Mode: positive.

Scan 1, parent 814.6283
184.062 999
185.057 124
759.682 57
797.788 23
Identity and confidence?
Ion formula probably C46H89NO8P+. tR 22.4 min.

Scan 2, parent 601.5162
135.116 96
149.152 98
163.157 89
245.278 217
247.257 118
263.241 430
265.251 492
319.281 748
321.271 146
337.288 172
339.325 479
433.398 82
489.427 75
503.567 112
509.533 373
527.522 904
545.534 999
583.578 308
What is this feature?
Ion formula probably C39H69O4+. tR 22.5 min.

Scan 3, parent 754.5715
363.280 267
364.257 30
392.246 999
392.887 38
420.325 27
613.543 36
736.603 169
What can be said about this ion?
Ion formula probably C43H81NO7P+. Class: Glycerophospholipids. tR 22.6 min.
Peak formulas, by exact mass: m/z 392.246 C23H37O3P+•

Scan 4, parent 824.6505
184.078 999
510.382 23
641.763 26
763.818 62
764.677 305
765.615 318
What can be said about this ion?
Ion formula probably C48H91NO7P+. Much of the strong signal is not assigned to this ion. tR 22.7 min.

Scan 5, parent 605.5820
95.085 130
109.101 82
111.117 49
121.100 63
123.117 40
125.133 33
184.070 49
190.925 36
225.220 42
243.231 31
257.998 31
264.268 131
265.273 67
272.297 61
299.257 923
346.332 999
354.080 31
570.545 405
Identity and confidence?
Losses from the precursor: H2O + NH3 to 570.545. By mass alone: 109.101 C8H13+, 95.085 C7H11+. tR 22.7 min.

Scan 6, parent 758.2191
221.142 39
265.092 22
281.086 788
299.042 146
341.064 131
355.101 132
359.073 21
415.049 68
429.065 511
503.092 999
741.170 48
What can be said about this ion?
Reads as siloxane background ion. A better scan would help confirm this. tR 22.7 min.

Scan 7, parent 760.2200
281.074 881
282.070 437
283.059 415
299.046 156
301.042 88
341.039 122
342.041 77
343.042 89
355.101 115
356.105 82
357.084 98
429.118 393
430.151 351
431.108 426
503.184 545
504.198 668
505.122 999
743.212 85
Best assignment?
Reads as siloxane background ion. A better scan would help confirm this. tR 22.7 min.

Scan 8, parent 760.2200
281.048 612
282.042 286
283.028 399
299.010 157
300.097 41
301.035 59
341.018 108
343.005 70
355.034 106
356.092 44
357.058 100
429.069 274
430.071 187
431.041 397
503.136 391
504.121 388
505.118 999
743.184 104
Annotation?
Reads as siloxane background ion. A better scan would help confirm this. tR 22.9 min.

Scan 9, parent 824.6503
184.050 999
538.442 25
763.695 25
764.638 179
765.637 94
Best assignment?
Tentatively the lipid PC 40:2 (C48H92NO8P, [M+H-H2O]+). A better scan would help confirm this. tR 23.0 min.

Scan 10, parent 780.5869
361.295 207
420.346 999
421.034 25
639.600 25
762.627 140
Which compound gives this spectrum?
Likely the lipid PE 40:3 (C45H84NO8P, [M+H-H2O]+). A better scan would help confirm this. tR 23.1 min.
Peak formulas, by exact mass: m/z 420.346 C26H46NO3+

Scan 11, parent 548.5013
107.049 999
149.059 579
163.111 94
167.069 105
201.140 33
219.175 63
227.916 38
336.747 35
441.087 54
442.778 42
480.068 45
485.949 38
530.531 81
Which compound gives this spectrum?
[M+NH4]+ of C35H62O3; probably Irganox 1076, CCCCCCCCCCCCCCCCCCOC(=O)CCc1cc(C(C)(C)C)c(O)c(C(C)(C)C)c1 or a near isomer. Class: Fatty Acyls. A better scan would help confirm this. tR 23.5 min.
Peak formulas, by exact mass: m/z 167.069 C9H11O3+; m/z 163.111 C11H15O+; m/z 149.059 C9H9O2+; m/z 107.049 C7H7O+
Ranked candidates for C35H62O3 [M+NH4]+: Irganox 1076, CCCCCCCCCCCCCCCCCCOC(=O)CCc1cc(C(C)(C)C)c(O)c(C(C)(C)C)c1: 0.35; docosyl 3-(3-tert-butyl-4-hydroxyphenyl)propanoate, CCCCCCCCCCCCCCCCCCCCCCOC(=O)CCc1ccc(O)c(C(C)(C)C)c1: 0.11; hexacosyl 3-(4-hydroxyphenyl)propanoate, CCCCCCCCCCCCCCCCCCCCCCCCCCOC(=O)CCc1ccc(O)cc1: 0.06; CCCCCCCCCCCCCCC(CCC)OC(=O)CCc1cc(C(C)(C)C)c(O)c(C(C)(C)C)c1: 0.04; CCCCCCCCCCCC(CCCCCC)OC(=O)CCc1cc(C(C)(C)C)c(O)c(C(C)(C)C)c1: 0.03; none of these: 0.41

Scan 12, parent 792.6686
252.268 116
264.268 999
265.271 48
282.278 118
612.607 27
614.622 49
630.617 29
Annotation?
Likely the lipid HexCer 42:2;O2 (C48H91NO8, [M+H-H2O]+). tR 23.5 min.
Peak formulas, by exact mass: m/z 614.622 C42H80NO+; m/z 282.278 C18H36NO+; m/z 264.268 C18H34N+; m/z 252.268 C17H34N+

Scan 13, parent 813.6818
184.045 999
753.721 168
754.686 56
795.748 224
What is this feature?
Ion formula probably C47H94N2O6P+. A better scan would help confirm this. tR 23.6 min.

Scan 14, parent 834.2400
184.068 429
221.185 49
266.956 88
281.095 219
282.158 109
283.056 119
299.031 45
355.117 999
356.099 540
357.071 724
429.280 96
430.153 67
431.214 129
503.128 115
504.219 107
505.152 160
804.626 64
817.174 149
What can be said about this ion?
Reads as siloxane background ion. A better scan would help confirm this. tR 23.7 min.

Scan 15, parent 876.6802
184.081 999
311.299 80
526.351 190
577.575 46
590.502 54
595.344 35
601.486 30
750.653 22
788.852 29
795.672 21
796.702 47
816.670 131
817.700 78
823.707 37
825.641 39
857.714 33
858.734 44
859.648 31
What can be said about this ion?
Ion formula probably C50H96NNaO7P+. This ion alone may not settle the call. tR 23.9 min.

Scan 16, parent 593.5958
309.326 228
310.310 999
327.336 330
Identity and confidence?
[M+H]+ of C38H76N2O2; probably CCCCCCCCCCCCCCCCCC(=O)NCCNC(=O)CCCCCCCCCCCCCCCCC or a near isomer. Class: Fatty Acyls. tR 24.0 min.
Peak formulas, by exact mass: m/z 327.336 C20H43N2O+; m/z 310.310 C20H40NO+; m/z 309.326 C20H41N2+
Ranked candidates for C38H76N2O2 [M+H]+: CCCCCCCCCCCCCCCCCC(=O)NCCNC(=O)CCCCCCCCCCCCCCCCC: 0.75; none of these: 0.25

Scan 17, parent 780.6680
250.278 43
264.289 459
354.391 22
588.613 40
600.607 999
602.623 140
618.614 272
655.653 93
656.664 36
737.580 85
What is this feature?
Ion formula probably C47H90NO7+. This ion alone may not settle the call. tR 24.1 min.
Peak formulas, by exact mass: m/z 602.623 C41H80NO+; m/z 600.607 C41H78NO+

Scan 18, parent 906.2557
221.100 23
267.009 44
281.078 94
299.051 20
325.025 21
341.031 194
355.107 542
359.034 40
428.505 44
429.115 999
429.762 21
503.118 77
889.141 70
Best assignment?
Reads as siloxane background ion. A better scan would help confirm this. tR 24.1 min.

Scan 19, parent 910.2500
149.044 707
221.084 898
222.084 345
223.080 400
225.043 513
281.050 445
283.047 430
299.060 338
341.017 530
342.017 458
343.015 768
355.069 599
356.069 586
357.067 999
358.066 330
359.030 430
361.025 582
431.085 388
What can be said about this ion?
By mass alone: 149.044 C5H9O5+. tR 24.2 min.

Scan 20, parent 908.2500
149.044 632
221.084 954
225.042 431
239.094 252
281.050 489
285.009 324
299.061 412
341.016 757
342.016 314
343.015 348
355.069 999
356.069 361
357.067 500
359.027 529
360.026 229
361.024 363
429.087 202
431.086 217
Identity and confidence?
By mass alone: 149.044 C5H9O5+. tR 24.3 min.

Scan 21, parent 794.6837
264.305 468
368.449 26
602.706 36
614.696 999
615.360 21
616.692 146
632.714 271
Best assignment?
Composition C48H92NO7+; not identified further. A better scan would help confirm this. tR 24.5 min.

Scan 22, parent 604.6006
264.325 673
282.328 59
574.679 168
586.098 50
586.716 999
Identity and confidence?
Composition C40H78NO2+; not identified further. A better scan would help confirm this. Much of the strong signal is not assigned to this ion. tR 24.5 min.

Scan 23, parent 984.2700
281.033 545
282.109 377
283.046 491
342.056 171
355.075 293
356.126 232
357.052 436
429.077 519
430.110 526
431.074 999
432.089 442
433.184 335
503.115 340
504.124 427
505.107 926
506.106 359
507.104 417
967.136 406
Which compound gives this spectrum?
Reads as siloxane background ion. A better scan would help confirm this. tR 24.7 min.

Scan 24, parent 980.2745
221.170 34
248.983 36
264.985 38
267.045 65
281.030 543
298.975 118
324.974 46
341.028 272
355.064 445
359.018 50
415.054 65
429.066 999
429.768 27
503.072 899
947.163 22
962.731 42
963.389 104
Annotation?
C45H51NNaO22+; most likely C45H51NO22 as [M+Na]+. No structure assigned. A better scan would help confirm this. tR 24.8 min.
Peak formulas, by exact mass: m/z 355.064 C15H15O10+; m/z 341.028 C17H9O8+; m/z 298.975 C6H5NO13+•

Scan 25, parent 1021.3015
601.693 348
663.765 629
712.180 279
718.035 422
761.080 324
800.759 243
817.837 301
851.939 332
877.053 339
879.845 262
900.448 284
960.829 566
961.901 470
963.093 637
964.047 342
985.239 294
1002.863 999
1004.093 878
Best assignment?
Ion formula probably C47H54N2NaO22+. This ion alone may not settle the call. Much of the strong signal is not assigned to this ion. tR 24.8 min.

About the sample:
Species: Homo sapiens
Acquired on: LTQ Velos ETD
Clinical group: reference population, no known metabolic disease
Material: blood plasma
Method: LC-MS/MS lipidomics positive mode
Title: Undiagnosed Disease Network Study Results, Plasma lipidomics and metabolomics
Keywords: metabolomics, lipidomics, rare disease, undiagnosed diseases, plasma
